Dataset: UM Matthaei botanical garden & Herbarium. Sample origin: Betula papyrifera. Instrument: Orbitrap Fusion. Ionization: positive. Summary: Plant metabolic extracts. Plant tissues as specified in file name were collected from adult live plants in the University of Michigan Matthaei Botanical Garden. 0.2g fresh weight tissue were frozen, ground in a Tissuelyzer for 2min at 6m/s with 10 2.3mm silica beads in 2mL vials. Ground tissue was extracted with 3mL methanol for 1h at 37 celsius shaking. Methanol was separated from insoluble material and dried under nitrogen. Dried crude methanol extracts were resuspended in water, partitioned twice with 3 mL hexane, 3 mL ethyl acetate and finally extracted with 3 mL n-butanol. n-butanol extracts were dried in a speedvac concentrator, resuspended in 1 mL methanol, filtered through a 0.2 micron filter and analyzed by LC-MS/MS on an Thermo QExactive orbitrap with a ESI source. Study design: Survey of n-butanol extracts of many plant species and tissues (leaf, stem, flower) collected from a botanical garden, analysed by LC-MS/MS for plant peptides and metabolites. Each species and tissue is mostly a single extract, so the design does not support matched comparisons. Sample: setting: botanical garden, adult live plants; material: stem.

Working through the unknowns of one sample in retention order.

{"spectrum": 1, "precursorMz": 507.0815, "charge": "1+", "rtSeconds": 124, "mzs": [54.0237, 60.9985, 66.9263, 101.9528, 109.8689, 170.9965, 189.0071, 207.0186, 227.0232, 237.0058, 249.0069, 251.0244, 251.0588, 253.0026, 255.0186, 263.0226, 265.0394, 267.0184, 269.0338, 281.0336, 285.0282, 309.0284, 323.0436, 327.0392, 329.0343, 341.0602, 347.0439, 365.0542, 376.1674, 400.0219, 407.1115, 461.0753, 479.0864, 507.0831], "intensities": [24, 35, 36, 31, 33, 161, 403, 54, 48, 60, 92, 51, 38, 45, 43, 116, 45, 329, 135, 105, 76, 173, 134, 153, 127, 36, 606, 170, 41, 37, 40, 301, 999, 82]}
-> Precursor loses CO to 479.0864, CH2O2 to 461.0753. Candidate ion formulas, none certain: C19H25O12P2+ (score 0.57, explains 97%); C20H19N4O10S+ (score 0.23, explains 100%). Under C19H25O12P2+: peaks explained: 479.0864 C18H25O11P2+, 461.0753 C18H23O10P2+, 365.0542 C13H19O8P2+, 347.0439 C13H17O7P2+, 329.0343 C13H15O6P2+, 327.0392 C10H17O8P2+, 323.0436 C11H17O7P2+, 309.0284 C10H15O7P2+, 285.0282 C8H15O7P2+, 281.0336 C9H15O6P2+, 269.0338 C8H15O6P2+, 267.0184 C8H13O6P2+, 263.0226 C9H13O5P2+, 255.0186 C7H13O6P2+, 253.0026 C7H11O6P2+, 249.0069 C8H11O5P2+, 227.0232 C6H13O5P2+, 207.0186 C3H13O6P2+, 189.0071 C3H11O5P2+, 170.9965 C3H9O4P2+. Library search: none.

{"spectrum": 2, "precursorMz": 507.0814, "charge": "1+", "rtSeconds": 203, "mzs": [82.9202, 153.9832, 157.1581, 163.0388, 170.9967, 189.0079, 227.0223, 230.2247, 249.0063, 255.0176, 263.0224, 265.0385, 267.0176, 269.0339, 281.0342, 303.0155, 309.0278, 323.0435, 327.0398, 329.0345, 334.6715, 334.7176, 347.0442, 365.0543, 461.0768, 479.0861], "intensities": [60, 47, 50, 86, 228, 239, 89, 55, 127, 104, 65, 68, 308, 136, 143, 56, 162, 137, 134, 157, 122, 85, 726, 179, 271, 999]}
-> Precursor loses CO to 479.0861, CH2O2 to 461.0768. Candidate ion formulas, none certain: C20H19N4O10S+ (score 0.20, explains 93%). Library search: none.

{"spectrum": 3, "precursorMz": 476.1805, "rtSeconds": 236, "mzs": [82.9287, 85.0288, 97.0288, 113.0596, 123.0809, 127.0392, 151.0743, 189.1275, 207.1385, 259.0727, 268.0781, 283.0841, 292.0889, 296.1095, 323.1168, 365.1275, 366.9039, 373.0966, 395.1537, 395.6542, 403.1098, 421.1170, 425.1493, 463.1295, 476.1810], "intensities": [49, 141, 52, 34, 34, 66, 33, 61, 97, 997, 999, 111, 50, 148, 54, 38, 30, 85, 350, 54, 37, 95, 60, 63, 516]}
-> Small ions: 127.0392 C6H7O3+, 97.0288 C5H5O2+, 85.0288 C4H5O2+. No confident formula. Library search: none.

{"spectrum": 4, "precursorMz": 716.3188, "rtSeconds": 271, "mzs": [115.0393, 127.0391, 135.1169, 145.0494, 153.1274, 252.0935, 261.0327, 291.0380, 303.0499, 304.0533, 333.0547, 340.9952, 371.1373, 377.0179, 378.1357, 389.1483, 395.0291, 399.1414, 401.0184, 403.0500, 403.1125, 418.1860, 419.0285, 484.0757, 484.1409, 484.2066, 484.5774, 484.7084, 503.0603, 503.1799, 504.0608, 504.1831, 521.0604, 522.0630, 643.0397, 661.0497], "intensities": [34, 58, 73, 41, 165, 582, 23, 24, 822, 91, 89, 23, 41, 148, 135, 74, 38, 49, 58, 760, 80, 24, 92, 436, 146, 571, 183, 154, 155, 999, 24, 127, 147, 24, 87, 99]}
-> Small ions: 135.1169 C10H15+, 127.0391 C6H7O3+. No confident formula. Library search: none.

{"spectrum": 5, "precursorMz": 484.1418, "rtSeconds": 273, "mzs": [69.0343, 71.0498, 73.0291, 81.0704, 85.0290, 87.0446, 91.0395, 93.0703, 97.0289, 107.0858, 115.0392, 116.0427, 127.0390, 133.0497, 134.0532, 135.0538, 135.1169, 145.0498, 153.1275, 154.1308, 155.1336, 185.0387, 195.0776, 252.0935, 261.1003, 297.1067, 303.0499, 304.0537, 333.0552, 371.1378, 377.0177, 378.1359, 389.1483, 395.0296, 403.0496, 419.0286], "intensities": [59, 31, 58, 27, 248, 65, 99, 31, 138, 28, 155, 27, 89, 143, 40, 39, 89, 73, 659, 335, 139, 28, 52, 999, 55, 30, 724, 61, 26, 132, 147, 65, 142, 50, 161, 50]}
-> Ion formula probably C19H27NNaO12+. Another ion of the same compound would help confirm this. Confidence 0.60.
Peak assignments: 195.0776 C12H12NaO+ | 153.1275 C10H17O+ | 145.0498 C6H9O4+ | 135.1169 C10H15+ | 133.0497 C5H9O4+ | 127.0390 C6H7O3+ | 115.0392 C5H7O3+ | 97.0289 C5H5O2+ | 91.0395 C3H7O3+ | 87.0446 C4H7O2+ | 85.0290 C4H5O2+ | 73.0291 C3H5O2+ | 69.0343 C4H5O+

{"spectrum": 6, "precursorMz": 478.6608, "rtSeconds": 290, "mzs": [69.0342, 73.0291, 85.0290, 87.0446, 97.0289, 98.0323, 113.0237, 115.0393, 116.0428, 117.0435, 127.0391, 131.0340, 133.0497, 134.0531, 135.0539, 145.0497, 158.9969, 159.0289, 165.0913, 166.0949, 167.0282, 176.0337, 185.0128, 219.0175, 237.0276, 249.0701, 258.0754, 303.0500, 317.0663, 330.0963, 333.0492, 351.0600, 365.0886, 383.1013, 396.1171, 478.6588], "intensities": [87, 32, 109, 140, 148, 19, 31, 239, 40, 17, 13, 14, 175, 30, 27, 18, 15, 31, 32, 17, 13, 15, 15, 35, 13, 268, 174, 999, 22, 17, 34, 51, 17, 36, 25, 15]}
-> Small ions: 115.0393 C5H7O3+, 97.0289 C5H5O2+, 87.0446 C4H7O2+, 85.0290 C4H5O2+, 69.0342 C4H5O+. No confident formula. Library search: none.

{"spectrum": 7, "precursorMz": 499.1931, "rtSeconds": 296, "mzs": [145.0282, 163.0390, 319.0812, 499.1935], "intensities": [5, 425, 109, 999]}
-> [M+Na]+ of C25H32O9; probably O=C(CCc1ccc(O)cc1)CC(CCc1ccc(O)cc1)OC1OC(CO)C(O)C(O)C1O or a near isomer. Class: Diarylheptanoids. Another ion of the same compound would help confirm this. Confidence 0.74.
Peak assignments: 499.1935 C25H32NaO9+ precursor | 319.0812 C16H15O7+ loss of C9H17NaO2 | 163.0390 C9H7O3+

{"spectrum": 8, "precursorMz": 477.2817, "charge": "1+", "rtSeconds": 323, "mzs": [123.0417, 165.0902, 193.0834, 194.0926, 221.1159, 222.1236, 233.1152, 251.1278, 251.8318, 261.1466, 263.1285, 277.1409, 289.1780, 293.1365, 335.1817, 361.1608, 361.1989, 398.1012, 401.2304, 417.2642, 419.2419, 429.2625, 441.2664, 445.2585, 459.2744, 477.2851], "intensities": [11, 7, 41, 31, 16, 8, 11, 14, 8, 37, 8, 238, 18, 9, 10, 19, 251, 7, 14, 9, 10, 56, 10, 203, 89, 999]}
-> Ion C25H42NaO7+, likely [M+Na]+ of C25H42O7; structure open. Confidence 0.70.
Peak assignments: 477.2851 C25H42NaO7+ precursor | 459.2744 C25H40NaO6+ loss of H2O | 445.2585 C24H38NaO6+ loss of CH4O | 429.2625 C24H38NaO5+ loss of CH4O2 | 401.2304 C22H34NaO5+ loss of C3H8O2 | 361.1989 C19H30NaO5+ loss of C6H12O2 | 361.1608 C18H26NaO6+ loss of C7H16O | 289.1780 C16H26NaO3+ loss of C9H16O4 | 277.1409 C14H22NaO4+ | 261.1466 C14H22NaO3+ | 251.1278 C14H19O4+ | 233.1152 C12H18NaO3+ | 221.1159 C11H18NaO3+ | 193.0834 C9H14NaO3+ | 123.0417 C5H8NaO2+

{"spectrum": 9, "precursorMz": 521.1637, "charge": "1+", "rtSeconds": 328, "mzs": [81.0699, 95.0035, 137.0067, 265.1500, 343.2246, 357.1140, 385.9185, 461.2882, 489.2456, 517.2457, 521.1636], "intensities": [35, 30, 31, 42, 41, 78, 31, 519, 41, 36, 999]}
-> Ion formula probably C23H30NaO12+. A better scan would help confirm this.

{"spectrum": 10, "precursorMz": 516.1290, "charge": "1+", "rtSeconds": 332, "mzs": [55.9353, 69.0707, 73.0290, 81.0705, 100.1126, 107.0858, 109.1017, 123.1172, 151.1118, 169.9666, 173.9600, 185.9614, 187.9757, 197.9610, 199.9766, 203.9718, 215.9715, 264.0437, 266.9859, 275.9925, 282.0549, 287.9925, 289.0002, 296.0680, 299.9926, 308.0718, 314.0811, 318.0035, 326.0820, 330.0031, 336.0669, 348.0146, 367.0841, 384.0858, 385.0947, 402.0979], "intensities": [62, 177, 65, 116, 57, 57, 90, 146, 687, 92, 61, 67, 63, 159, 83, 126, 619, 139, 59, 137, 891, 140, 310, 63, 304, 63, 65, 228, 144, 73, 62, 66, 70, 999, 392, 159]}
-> Precursor loses C5H8O4 to 384.0858. Small ions: 151.1118 C10H15O+, 123.1172 C9H15+, 109.1017 C8H13+, 107.0858 C8H11+, 100.1126 C6H14N+, 81.0705 C6H9+, 73.0290 C3H5O2+, 69.0707 C5H9+. Candidate ion formulas, none certain: C20H26N3O11S+ (score 0.23, explains 100%). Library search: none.

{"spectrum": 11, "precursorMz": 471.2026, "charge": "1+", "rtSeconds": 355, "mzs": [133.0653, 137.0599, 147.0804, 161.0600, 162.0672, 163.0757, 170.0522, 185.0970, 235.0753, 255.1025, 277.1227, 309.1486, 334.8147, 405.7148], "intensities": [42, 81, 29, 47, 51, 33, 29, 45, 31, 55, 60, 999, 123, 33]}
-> Precursor loses C6H10O5 to 309.1486. Candidate ion formulas, none certain: C26H31O8+ (score 0.69, explains 82%). Under C26H31O8+: fragment formulas: 309.1486 C20H21O3+, 277.1227 C19H17O2+, 255.1025 C16H15O3+, 185.0970 C13H13O+, 161.0600 C10H9O2+, 137.0599 C8H9O2+, 133.0653 C9H9O+. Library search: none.

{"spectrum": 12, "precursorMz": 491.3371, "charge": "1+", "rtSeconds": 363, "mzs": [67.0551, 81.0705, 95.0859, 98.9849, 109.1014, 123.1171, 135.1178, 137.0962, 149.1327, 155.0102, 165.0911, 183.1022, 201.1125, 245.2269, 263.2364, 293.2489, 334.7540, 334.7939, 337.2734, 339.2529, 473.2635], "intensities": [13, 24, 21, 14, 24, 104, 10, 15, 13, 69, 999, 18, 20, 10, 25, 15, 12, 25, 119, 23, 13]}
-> Ion C29H47O6+, likely [M+H]+ of C29H46O6; structure open. Class: Prenol lipids. Confidence 0.76.
Peak assignments: 337.2734 C21H37O3+ loss of C8H10O3 | 165.0911 C10H13O2+ | 123.1171 C9H15+
Possible structures for C29H46O6 [M+H]+ (probability): Cc1c(C)c2c(c(C)c1O)CCC(C)(CCCC(C)CCCC(C)CCCC(C(=O)O)C(=O)O)O2 (in silico) 9% | Cc1c(C)c2c(c(C)c1O)CCC(C)(CCCC(C)CCCC(CCCC(C)C(=O)O)C(=O)O)O2 (in silico) 4% | Cc1c(C)c2c(c(C)c1O)CCC(C)(CCCC(CCCC(C)CCCC(C)C(=O)O)C(=O)O)O2 (in silico) 3% | not listed 84%

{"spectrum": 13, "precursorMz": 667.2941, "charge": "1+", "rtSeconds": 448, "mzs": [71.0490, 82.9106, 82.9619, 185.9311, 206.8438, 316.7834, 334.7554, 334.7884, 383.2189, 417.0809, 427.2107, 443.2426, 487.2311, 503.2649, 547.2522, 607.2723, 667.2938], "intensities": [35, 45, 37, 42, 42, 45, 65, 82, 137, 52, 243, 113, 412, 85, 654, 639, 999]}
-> Ion formula probably C31H48NaO14+. Confidence 0.79.
Peak assignments: 667.2938 C31H48NaO14+ precursor | 607.2723 C29H44NaO12+ loss of C2H4O2 | 503.2649 C28H39O8+ loss of C3H9NaO6 | 487.2311 C25H36NaO8+ loss of C6H12O6 | 427.2107 C23H32NaO6+ | 383.2189 C22H32NaO4+ | 71.0490 C4H7O+

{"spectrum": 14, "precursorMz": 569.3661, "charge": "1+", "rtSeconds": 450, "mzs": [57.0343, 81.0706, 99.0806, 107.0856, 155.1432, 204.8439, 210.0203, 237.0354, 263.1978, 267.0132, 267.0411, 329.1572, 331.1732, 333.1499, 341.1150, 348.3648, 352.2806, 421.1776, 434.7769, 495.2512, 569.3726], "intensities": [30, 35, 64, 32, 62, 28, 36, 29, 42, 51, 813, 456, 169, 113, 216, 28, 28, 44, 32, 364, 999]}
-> Small ions: 155.1432 C10H19O+, 99.0806 C6H11O+. No confident formula. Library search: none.

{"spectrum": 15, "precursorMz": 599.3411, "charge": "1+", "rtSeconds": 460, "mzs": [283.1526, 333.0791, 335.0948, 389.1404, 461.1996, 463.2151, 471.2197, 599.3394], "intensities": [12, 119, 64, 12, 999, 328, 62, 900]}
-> Candidate ion formulas, none certain: C29H52NaO11+ (score 0.08, explains 100%). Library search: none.

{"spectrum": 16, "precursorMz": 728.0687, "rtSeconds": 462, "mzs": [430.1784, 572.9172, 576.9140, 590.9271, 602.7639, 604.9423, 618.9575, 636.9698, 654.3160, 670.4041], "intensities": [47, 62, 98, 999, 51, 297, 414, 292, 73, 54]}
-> No confident formula. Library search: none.
